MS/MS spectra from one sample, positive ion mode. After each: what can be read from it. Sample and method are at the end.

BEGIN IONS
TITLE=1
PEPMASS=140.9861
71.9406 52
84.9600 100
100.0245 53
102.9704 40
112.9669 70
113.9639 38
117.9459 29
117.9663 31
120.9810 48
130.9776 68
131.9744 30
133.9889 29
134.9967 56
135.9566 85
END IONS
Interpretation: Reads as inorganic or metal-containing ion. Confidence 0.80. Observed at 1.0 min.

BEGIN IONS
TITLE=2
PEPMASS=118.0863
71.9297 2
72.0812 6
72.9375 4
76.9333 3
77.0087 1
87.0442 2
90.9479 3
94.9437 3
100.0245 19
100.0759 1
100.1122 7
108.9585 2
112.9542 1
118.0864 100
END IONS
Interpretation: Ion formula C5H12NO2+; adduct and structure open. Observed at 1.1 min.

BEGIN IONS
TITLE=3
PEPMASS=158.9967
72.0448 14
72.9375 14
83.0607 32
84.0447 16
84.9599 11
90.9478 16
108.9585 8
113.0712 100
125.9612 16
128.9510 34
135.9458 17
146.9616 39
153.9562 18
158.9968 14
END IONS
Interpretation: Reads as inorganic or metal-containing ion. This scan alone may not settle the call. Confidence 0.78. Observed at 1.1 min.

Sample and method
Sample origin: Solanum lycopersicum
MS platform: Q Exactive
Preparation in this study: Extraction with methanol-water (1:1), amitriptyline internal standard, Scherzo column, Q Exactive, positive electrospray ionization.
Sample: material: Surface; extract: moist swab (50% ethanol); method: Scherzo column, positive ESI, Q Exactive
Study: Tomato Endophyte Positive Mode
